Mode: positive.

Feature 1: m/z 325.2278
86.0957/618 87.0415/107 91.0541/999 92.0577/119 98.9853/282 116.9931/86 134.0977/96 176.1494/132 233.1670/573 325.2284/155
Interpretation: Tentative composition C21H29N2O+. This scan alone may not settle the call. (p = 0.63). Elutes at 1176 s.
Peaks: m/z 86.0957 C5H12N+ | m/z 91.0541 C7H7+ | m/z 325.2284 C21H29N2O+ (precursor)

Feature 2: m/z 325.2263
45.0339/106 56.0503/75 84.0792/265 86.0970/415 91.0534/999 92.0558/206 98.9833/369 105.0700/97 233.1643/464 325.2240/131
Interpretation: Fragments with one fitting formula: 105.0700 C8H9+, 86.0970 C5H12N+, 45.0339 C2H5O+. No formula scored well. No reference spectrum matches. Elutes at 1178 s.

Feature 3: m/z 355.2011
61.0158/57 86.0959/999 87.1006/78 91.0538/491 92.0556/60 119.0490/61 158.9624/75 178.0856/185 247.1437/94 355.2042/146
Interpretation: Fragments with one fitting formula: 91.0538 C7H7+, 86.0959 C5H12N+. Formula candidates: C21H27N2O3+ (score 0.39, explains 63%). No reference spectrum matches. Elutes at 1178 s.

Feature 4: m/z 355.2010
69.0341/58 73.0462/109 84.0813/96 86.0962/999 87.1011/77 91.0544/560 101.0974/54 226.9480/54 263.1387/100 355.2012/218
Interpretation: Fragments with one fitting formula: 91.0544 C7H7+, 86.0962 C5H12N+, 84.0813 C5H10N+, 69.0341 C4H5O+. Formula candidates: C21H27N2O3+ (score 0.38, explains 48%). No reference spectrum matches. Elutes at 1179 s.

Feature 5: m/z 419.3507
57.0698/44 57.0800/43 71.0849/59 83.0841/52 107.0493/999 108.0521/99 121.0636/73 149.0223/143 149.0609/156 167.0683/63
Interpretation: C27H47O3+; most likely C27H46O3 as [M+H]+. No structure assigned. This scan alone may not settle the call. (p = 0.92). Elutes at 1180 s.
Ranked candidates for C27H46O3 [M+H]+: octadecyl 3-(4-hydroxyphenyl)propanoate, CCCCCCCCCCCCCCCCCCOC(=O)CCc1ccc(O)cc1: 30% | 3-(4-octadecoxyphenyl)propanoic acid, CCCCCCCCCCCCCCCCCCOc1ccc(CCC(=O)O)cc1: 3% | none of these: 67%
Peaks: m/z 57.0698 C4H9+ | m/z 71.0849 C5H11+ | m/z 107.0493 C7H7O+

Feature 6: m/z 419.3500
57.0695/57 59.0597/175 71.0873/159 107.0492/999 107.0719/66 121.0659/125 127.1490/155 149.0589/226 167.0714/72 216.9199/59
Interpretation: [M+H]+ of C27H46O3; a weak lead is octadecyl 3-(4-hydroxyphenyl)propanoate, CCCCCCCCCCCCCCCCCCOC(=O)CCc1ccc(O)cc1 or something close to it. This scan alone may not settle the call. (p = 0.57). Elutes at 1180 s.
Ranked candidates for C27H46O3 [M+H]+: octadecyl 3-(4-hydroxyphenyl)propanoate, CCCCCCCCCCCCCCCCCCOC(=O)CCc1ccc(O)cc1: 57% | 3-(4-octadecoxyphenyl)propanoic acid, CCCCCCCCCCCCCCCCCCOc1ccc(CCC(=O)O)cc1: 5% | none of these: 38%
Peaks: m/z 57.0695 C4H9+ | m/z 107.0492 C7H7O+ | m/z 127.1490 C9H19+ | m/z 149.0589 C9H9O2+

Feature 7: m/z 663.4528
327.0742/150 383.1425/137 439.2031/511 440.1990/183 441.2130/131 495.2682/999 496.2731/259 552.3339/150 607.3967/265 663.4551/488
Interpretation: [M+H]+ of C42H63O4P, probably Tris(2,4-di-tert-butylphenyl)phosphate, CC(C)(C)c1ccc(OP(=O)(Oc2ccc(C(C)(C)C)cc2C(C)(C)C)Oc2ccc(C(C)(C)C)cc2C(C)(C)C)c(C(C)(C)C)c1. Likely class: Organic phosphoric acids and derivatives. (p = 0.80). Elutes at 1180 s.
Ranked candidates for C42H63O4P [M+H]+: Tris(2,4-di-tert-butylphenyl)phosphate, CC(C)(C)c1ccc(OP(=O)(Oc2ccc(C(C)(C)C)cc2C(C)(C)C)Oc2ccc(C(C)(C)C)cc2C(C)(C)C)c(C(C)(C)C)c1: 80% | none of these: 20%
Peaks: m/z 383.1425 C22H24O4P+ | m/z 439.2031 C26H32O4P+ | m/z 495.2682 C30H40O4P+ (loss of C12H24) | m/z 663.4551 C42H64O4P+ (precursor)

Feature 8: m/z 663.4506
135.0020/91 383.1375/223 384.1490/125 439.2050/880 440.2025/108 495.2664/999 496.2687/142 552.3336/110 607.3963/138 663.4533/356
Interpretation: [M+H]+ of C42H63O4P; a weak lead is Tris(2,4-di-tert-butylphenyl)phosphate, CC(C)(C)c1ccc(OP(=O)(Oc2ccc(C(C)(C)C)cc2C(C)(C)C)Oc2ccc(C(C)(C)C)cc2C(C)(C)C)c(C(C)(C)C)c1 or something close to it. Likely class: Organic phosphoric acids and derivatives. (p = 0.58). Elutes at 1181 s.
Ranked candidates for C42H63O4P [M+H]+: Tris(2,4-di-tert-butylphenyl)phosphate, CC(C)(C)c1ccc(OP(=O)(Oc2ccc(C(C)(C)C)cc2C(C)(C)C)Oc2ccc(C(C)(C)C)cc2C(C)(C)C)c(C(C)(C)C)c1: 35% | tris(2,6-ditert-butylphenyl) phosphate, CC(C)(C)c1cccc(C(C)(C)C)c1OP(=O)(Oc1c(C(C)(C)C)cccc1C(C)(C)C)Oc1c(C(C)(C)C)cccc1C(C)(C)C: 6% | tris(2,5-ditert-butylphenyl) phosphate, CC(C)(C)c1ccc(C(C)(C)C)c(OP(=O)(Oc2cc(C(C)(C)C)ccc2C(C)(C)C)Oc2cc(C(C)(C)C)ccc2C(C)(C)C)c1: 4% | tris(2,3-ditert-butylphenyl) phosphate, CC(C)(C)c1cccc(OP(=O)(Oc2cccc(C(C)(C)C)c2C(C)(C)C)Oc2cccc(C(C)(C)C)c2C(C)(C)C)c1C(C)(C)C: 4% | none of these: 51%
Peaks: m/z 384.1490 C22H25O4P+• | m/z 439.2050 C26H32O4P+ | m/z 495.2664 C30H40O4P+ (loss of C12H24) | m/z 663.4533 C42H64O4P+ (precursor)

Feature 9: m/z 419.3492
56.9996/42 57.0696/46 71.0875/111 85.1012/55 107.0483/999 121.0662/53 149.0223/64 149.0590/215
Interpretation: C27H47O3+; most likely C27H46O3 as [M+H]+. No structure assigned. This scan alone may not settle the call. (p = 0.92). Elutes at 1181 s.
Ranked candidates for C27H46O3 [M+H]+: octadecyl 3-(4-hydroxyphenyl)propanoate, CCCCCCCCCCCCCCCCCCOC(=O)CCc1ccc(O)cc1: 30% | 3-(4-octadecoxyphenyl)propanoic acid, CCCCCCCCCCCCCCCCCCOc1ccc(CCC(=O)O)cc1: 3% | none of these: 67%
Peaks: m/z 57.0696 C4H9+ | m/z 85.1012 C6H13+ | m/z 107.0483 C7H7O+ | m/z 149.0590 C9H9O2+

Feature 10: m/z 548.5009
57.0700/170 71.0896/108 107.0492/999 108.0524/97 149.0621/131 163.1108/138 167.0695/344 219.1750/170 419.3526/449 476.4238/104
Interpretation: Tentative composition C35H66NO3+. (p = 0.59). Elutes at 1181 s.
Ranked candidates for C35H62O3 [M+NH4]+: Irganox 1076, CCCCCCCCCCCCCCCCCCOC(=O)CCc1cc(C(C)(C)C)c(O)c(C(C)(C)C)c1: 43% | none of these: 57%
Peaks: m/z 57.0700 C4H9+ | m/z 107.0492 C7H7O+ | m/z 167.0695 C9H11O3+ | m/z 219.1750 C15H23O+ | m/z 419.3526 C27H47O3+ (loss of C8H19N) | m/z 476.4238 C31H56O3+•

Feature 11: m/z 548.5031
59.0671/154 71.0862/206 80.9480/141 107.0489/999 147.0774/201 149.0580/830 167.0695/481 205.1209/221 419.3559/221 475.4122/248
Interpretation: Tentative composition C35H66NO3+. This scan alone may not settle the call. Elutes at 1183 s.

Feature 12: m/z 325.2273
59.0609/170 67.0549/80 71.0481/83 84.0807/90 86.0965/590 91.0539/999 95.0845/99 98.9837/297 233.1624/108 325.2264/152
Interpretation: Fragments with one fitting formula: 91.0539 C7H7+, 86.0965 C5H12N+, 84.0807 C5H10N+, 67.0549 C5H7+, 59.0609 C2H7N2+. Formula candidates: C21H29N2O+ (score 0.18, explains 39%). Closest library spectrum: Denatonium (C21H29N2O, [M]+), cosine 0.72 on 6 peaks; too weak to name it. Elutes at 1189 s.

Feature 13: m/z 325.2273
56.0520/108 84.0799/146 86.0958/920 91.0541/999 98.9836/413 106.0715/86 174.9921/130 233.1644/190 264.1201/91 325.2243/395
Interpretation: [M]+ of C21H29N2O, probably Denatonium, CC[N+](CC)(CC(=O)Nc1c(C)cccc1C)Cc1ccccc1. Likely class: Carboxylic acids and derivatives. (p = 0.87). Elutes at 1190 s.
Ranked candidates for C21H29N2O [M]+: Denatonium, CC[N+](CC)(CC(=O)Nc1c(C)cccc1C)Cc1ccccc1: 87% | none of these: 13%
Peaks: m/z 84.0799 C5H10N+ | m/z 86.0958 C5H12N+ | m/z 91.0541 C7H7+ benzyl/tropylium | m/z 233.1644 C14H21N2O+ (loss of C7H8) | m/z 325.2243 C21H29N2O+ (precursor)

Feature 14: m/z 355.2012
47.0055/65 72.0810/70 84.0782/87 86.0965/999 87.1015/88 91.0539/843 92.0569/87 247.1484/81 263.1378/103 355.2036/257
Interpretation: Fragments with one fitting formula: 91.0539 C7H7+, 86.0965 C5H12N+, 72.0810 C4H10N+. Formula candidates: C21H27N2O3+ (score 0.20, explains 46%). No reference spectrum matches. Elutes at 1190 s.

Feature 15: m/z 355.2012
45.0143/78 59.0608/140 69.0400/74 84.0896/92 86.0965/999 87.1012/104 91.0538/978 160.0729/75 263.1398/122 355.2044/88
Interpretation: Fragments with one fitting formula: 91.0538 C7H7+, 86.0965 C5H12N+, 59.0608 C2H7N2+. Formula candidates: C21H27N2O3+ (score 0.23, explains 49%). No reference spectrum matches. Elutes at 1191 s.

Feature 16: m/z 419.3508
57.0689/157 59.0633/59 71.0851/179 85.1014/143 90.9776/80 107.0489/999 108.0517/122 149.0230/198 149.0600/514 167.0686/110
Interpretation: C27H47O3+; most likely C27H46O3 as [M+H]+. No structure assigned. This scan alone may not settle the call. (p = 0.92). Elutes at 1193 s.
Ranked candidates for C27H46O3 [M+H]+: octadecyl 3-(4-hydroxyphenyl)propanoate, CCCCCCCCCCCCCCCCCCOC(=O)CCc1ccc(O)cc1: 30% | 3-(4-octadecoxyphenyl)propanoic acid, CCCCCCCCCCCCCCCCCCOc1ccc(CCC(=O)O)cc1: 3% | none of these: 67%
Peaks: m/z 57.0689 C4H9+ | m/z 71.0851 C5H11+ | m/z 85.1014 C6H13+ | m/z 107.0489 C7H7O+ | m/z 149.0600 C9H9O2+

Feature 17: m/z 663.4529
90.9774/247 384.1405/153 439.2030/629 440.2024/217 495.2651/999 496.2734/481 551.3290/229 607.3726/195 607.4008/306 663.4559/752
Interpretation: C42H64O4P+; most likely C42H63O4P as [M+H]+. No structure assigned. Likely class: Organic phosphoric acids and derivatives. (p = 0.83). Elutes at 1193 s.
Ranked candidates for C42H63O4P [M+H]+: Tris(2,4-di-tert-butylphenyl)phosphate, CC(C)(C)c1ccc(OP(=O)(Oc2ccc(C(C)(C)C)cc2C(C)(C)C)Oc2ccc(C(C)(C)C)cc2C(C)(C)C)c(C(C)(C)C)c1: 15% | tris(2,3-ditert-butylphenyl) phosphate, CC(C)(C)c1cccc(OP(=O)(Oc2cccc(C(C)(C)C)c2C(C)(C)C)Oc2cccc(C(C)(C)C)c2C(C)(C)C)c1C(C)(C)C: 3% | none of these: 82%
Peaks: m/z 439.2030 C26H32O4P+ | m/z 495.2651 C30H40O4P+ (loss of C12H24) | m/z 496.2734 C30H41O4P+• | m/z 551.3290 C34H48O4P+ (loss of C8H16) | m/z 663.4559 C42H64O4P+ (precursor)

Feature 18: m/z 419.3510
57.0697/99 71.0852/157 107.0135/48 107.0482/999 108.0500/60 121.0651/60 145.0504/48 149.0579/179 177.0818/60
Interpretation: The ion is C27H47O3+. This scan alone may not settle the call. Elutes at 1194 s.

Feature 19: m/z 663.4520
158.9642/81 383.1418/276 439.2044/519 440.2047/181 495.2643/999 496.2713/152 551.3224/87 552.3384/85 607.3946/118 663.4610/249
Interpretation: [M+H]+ of C42H63O4P; a weak lead is Tris(2,4-di-tert-butylphenyl)phosphate, CC(C)(C)c1ccc(OP(=O)(Oc2ccc(C(C)(C)C)cc2C(C)(C)C)Oc2ccc(C(C)(C)C)cc2C(C)(C)C)c(C(C)(C)C)c1 or something close to it. Likely class: Organic phosphoric acids and derivatives. (p = 0.58). Elutes at 1194 s.
Ranked candidates for C42H63O4P [M+H]+: Tris(2,4-di-tert-butylphenyl)phosphate, CC(C)(C)c1ccc(OP(=O)(Oc2ccc(C(C)(C)C)cc2C(C)(C)C)Oc2ccc(C(C)(C)C)cc2C(C)(C)C)c(C(C)(C)C)c1: 43% | tris(2,6-ditert-butylphenyl) phosphate, CC(C)(C)c1cccc(C(C)(C)C)c1OP(=O)(Oc1c(C(C)(C)C)cccc1C(C)(C)C)Oc1c(C(C)(C)C)cccc1C(C)(C)C: 5% | tris(2,5-ditert-butylphenyl) phosphate, CC(C)(C)c1ccc(C(C)(C)C)c(OP(=O)(Oc2cc(C(C)(C)C)ccc2C(C)(C)C)Oc2cc(C(C)(C)C)ccc2C(C)(C)C)c1: 3% | none of these: 49%
Peaks: m/z 383.1418 C22H24O4P+ | m/z 439.2044 C26H32O4P+ | m/z 495.2643 C30H40O4P+ (loss of C12H24) | m/z 663.4610 C42H64O4P+ (precursor)

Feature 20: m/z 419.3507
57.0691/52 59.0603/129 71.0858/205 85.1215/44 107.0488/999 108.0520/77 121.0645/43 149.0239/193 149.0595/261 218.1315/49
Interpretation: C27H47O3+; most likely C27H46O3 as [M+H]+. No structure assigned. Likely class: Fatty Acyls. (p = 0.95). Elutes at 1194 s.
Ranked candidates for C27H46O3 [M+H]+: octadecyl 3-(4-hydroxyphenyl)propanoate, CCCCCCCCCCCCCCCCCCOC(=O)CCc1ccc(O)cc1: 29% | none of these: 71%
Peaks: m/z 57.0691 C4H9+ | m/z 71.0858 C5H11+ | m/z 107.0488 C7H7O+ | m/z 121.0645 C8H9O+ | m/z 149.0595 C9H9O2+

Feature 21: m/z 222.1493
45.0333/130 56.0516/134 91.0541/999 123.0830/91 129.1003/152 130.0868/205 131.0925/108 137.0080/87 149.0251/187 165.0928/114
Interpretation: Fragments with one fitting formula: 130.0868 C6H12NO2+, 91.0541 C7H7+, 45.0333 C2H5O+. No formula scored well. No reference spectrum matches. Elutes at 1195 s.

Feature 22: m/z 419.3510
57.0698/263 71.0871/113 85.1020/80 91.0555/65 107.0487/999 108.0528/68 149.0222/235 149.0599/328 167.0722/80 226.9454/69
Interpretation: C27H47O3+; most likely C27H46O3 as [M+H]+. No structure assigned. This scan alone may not settle the call. (p = 0.92). Elutes at 1197 s.
Ranked candidates for C27H46O3 [M+H]+: octadecyl 3-(4-hydroxyphenyl)propanoate, CCCCCCCCCCCCCCCCCCOC(=O)CCc1ccc(O)cc1: 30% | 3-(4-octadecoxyphenyl)propanoic acid, CCCCCCCCCCCCCCCCCCOc1ccc(CCC(=O)O)cc1: 3% | none of these: 67%
Peaks: m/z 57.0698 C4H9+ | m/z 85.1020 C6H13+ | m/z 107.0487 C7H7O+ | m/z 149.0599 C9H9O2+

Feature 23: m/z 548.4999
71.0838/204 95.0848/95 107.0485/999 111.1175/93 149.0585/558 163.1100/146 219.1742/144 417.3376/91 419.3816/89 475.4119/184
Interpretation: Fragments with one fitting formula: 111.1175 C8H15+. No formula scored well. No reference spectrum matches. Elutes at 1197 s.

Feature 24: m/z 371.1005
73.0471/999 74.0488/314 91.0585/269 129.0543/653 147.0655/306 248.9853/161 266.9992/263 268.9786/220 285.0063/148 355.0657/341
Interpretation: No formula scored well. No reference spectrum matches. Elutes at 1200 s.

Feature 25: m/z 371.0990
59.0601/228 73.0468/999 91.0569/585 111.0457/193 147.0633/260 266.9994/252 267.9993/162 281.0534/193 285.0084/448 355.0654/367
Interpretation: Fragments with one fitting formula: 59.0601 C2H7N2+. No formula scored well. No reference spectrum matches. Elutes at 1201 s.

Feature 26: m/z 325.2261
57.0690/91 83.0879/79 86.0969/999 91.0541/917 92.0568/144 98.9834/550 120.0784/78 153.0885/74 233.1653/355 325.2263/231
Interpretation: [M]+ of C21H29N2O, probably Denatonium, CC[N+](CC)(CC(=O)Nc1c(C)cccc1C)Cc1ccccc1. Likely class: Carboxylic acids and derivatives. (p = 0.86). Elutes at 1203 s.
Ranked candidates for C21H29N2O [M]+: Denatonium, CC[N+](CC)(CC(=O)Nc1c(C)cccc1C)Cc1ccccc1: 86% | none of these: 14%
Peaks: m/z 57.0690 C4H9+ | m/z 86.0969 C5H12N+ | m/z 91.0541 C7H7+ benzyl/tropylium | m/z 233.1653 C14H21N2O+ (loss of C7H8) | m/z 325.2263 C21H29N2O+ (precursor)

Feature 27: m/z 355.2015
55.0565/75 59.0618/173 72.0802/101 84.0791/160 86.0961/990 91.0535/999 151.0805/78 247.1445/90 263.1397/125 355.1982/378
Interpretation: Fragments with one fitting formula: 91.0535 C7H7+, 86.0961 C5H12N+, 72.0802 C4H10N+. Formula candidates: C21H27N2O3+ (score 0.13, explains 52%). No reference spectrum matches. Elutes at 1203 s.

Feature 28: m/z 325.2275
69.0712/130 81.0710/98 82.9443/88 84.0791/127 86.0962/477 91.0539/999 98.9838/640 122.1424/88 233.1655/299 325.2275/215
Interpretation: [M]+ of C21H29N2O; best candidate, uncertain: Denatonium, CC[N+](CC)(CC(=O)Nc1c(C)cccc1C)Cc1ccccc1. This scan alone may not settle the call. (p = 0.63). Elutes at 1203 s.
Ranked candidates for C21H29N2O [M]+: Denatonium, CC[N+](CC)(CC(=O)Nc1c(C)cccc1C)Cc1ccccc1: 63% | none of these: 37%
Peaks: m/z 86.0962 C5H12N+ | m/z 91.0539 C7H7+ | m/z 233.1655 C14H21N2O+ (loss of C7H8) | m/z 325.2275 C21H29N2O+ (precursor)

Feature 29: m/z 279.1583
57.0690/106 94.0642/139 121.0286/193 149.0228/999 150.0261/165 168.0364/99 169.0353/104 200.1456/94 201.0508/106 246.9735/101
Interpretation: C16H23O4+; most likely C16H22O4 as [M+H]+. No structure assigned. Likely class: Benzene and substituted derivatives. (p = 0.89). Elutes at 1204 s.
Ranked candidates for C16H22O4 [M+H]+: Dibutyl phthalate, CCCCOC(=O)c1ccccc1C(=O)OCCCC: 29% | Diisobutyl phthalate, CC(C)COC(=O)c1ccccc1C(=O)OCC(C)C: 10% | Octyl hydrogen phthalate, CCCCCCCCOC(=O)c1ccccc1C(=O)O: 3% | none of these: 58%
Peaks: m/z 57.0690 C4H9+ | m/z 121.0286 C7H5O2+ (loss of C9H18O2) | m/z 149.0228 C8H5O3+ (loss of C8H18O)

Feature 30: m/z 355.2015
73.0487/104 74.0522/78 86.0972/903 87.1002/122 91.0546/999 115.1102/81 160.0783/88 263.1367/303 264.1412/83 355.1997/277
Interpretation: Fragments with one fitting formula: 91.0546 C7H7+, 86.0972 C5H12N+. No formula scored well. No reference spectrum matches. Elutes at 1204 s.

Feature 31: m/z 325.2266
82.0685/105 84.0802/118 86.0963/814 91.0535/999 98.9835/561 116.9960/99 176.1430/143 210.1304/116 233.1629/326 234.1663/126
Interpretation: [M]+ of C21H29N2O, probably Denatonium, CC[N+](CC)(CC(=O)Nc1c(C)cccc1C)Cc1ccccc1. Likely class: Carboxylic acids and derivatives. This scan alone may not settle the call. (p = 0.84). Elutes at 1204 s.
Ranked candidates for C21H29N2O [M]+: Denatonium, CC[N+](CC)(CC(=O)Nc1c(C)cccc1C)Cc1ccccc1: 84% | none of these: 16%
Peaks: m/z 84.0802 C5H10N+ | m/z 86.0963 C5H12N+ | m/z 91.0535 C7H7+ benzyl/tropylium | m/z 176.1430 C12H18N+ (loss of C9H11NO)

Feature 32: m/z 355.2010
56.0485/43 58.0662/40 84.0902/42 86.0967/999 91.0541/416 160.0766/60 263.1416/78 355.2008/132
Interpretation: Fragments with one fitting formula: 91.0541 C7H7+, 86.0967 C5H12N+. Formula candidates: C21H27N2O3+ (score 0.44, explains 43%). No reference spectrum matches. Elutes at 1204 s.

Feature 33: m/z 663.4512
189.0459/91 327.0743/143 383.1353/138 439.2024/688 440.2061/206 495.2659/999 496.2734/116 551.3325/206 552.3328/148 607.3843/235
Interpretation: [M+H]+ of C42H63O4P; a weak lead is Tris(2,4-di-tert-butylphenyl)phosphate, CC(C)(C)c1ccc(OP(=O)(Oc2ccc(C(C)(C)C)cc2C(C)(C)C)Oc2ccc(C(C)(C)C)cc2C(C)(C)C)c(C(C)(C)C)c1 or something close to it. Likely class: Organic phosphoric acids and derivatives. (p = 0.58). Elutes at 1204 s.
Ranked candidates for C42H63O4P [M+H]+: Tris(2,4-di-tert-butylphenyl)phosphate, CC(C)(C)c1ccc(OP(=O)(Oc2ccc(C(C)(C)C)cc2C(C)(C)C)Oc2ccc(C(C)(C)C)cc2C(C)(C)C)c(C(C)(C)C)c1: 39% | tris(2,6-ditert-butylphenyl) phosphate, CC(C)(C)c1cccc(C(C)(C)C)c1OP(=O)(Oc1c(C(C)(C)C)cccc1C(C)(C)C)Oc1c(C(C)(C)C)cccc1C(C)(C)C: 9% | tris(2,5-ditert-butylphenyl) phosphate, CC(C)(C)c1ccc(C(C)(C)C)c(OP(=O)(Oc2cc(C(C)(C)C)ccc2C(C)(C)C)Oc2cc(C(C)(C)C)ccc2C(C)(C)C)c1: 4% | tris(2,3-ditert-butylphenyl) phosphate, CC(C)(C)c1cccc(OP(=O)(Oc2cccc(C(C)(C)C)c2C(C)(C)C)Oc2cccc(C(C)(C)C)c2C(C)(C)C)c1C(C)(C)C: 4% | none of these: 44%
Peaks: m/z 439.2024 C26H32O4P+ | m/z 495.2659 C30H40O4P+ (loss of C12H24) | m/z 496.2734 C30H41O4P+•

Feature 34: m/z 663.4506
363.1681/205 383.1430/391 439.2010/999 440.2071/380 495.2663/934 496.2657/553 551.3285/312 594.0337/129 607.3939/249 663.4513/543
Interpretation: The ion is C42H64O4P+. Elutes at 1205 s.

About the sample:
Acquired on: Bruker Daltonics maXis series
Sample: run type: pooled QC; method: diluted 1:10 injection, positive mode
Title: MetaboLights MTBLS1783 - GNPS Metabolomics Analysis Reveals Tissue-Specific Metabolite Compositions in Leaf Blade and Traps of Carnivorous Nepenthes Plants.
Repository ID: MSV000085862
